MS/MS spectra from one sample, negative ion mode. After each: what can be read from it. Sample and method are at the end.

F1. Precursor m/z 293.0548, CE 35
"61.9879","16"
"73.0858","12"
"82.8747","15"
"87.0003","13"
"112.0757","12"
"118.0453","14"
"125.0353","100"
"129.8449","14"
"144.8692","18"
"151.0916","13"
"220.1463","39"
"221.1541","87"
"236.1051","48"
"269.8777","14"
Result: Ion formula probably C10H14ClN2O6-. This scan alone may not settle the call. Much of the strong signal is not assigned to this ion. Elutes at 96 s.

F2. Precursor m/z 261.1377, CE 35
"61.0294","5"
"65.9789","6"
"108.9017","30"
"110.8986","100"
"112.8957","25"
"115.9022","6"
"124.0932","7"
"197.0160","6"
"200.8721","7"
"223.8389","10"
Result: Ion formula probably C12H22ClN2O2-. This ion alone may not settle the call. Much of the strong signal is not assigned to this ion. Elutes at 96 s.

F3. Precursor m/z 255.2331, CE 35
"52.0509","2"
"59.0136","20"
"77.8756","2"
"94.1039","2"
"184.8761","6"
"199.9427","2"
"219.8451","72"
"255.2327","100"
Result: Ion C16H31O2-, likely [M-H]- of C16H32O2; structure open. Elutes at 96 s.

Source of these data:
Organism or sample type: Vibrio cholerae
Instrument: Thermo Fusion Orbitrap
Strain: N16961 background
Material: bacterial cells
Method: hilic neg
This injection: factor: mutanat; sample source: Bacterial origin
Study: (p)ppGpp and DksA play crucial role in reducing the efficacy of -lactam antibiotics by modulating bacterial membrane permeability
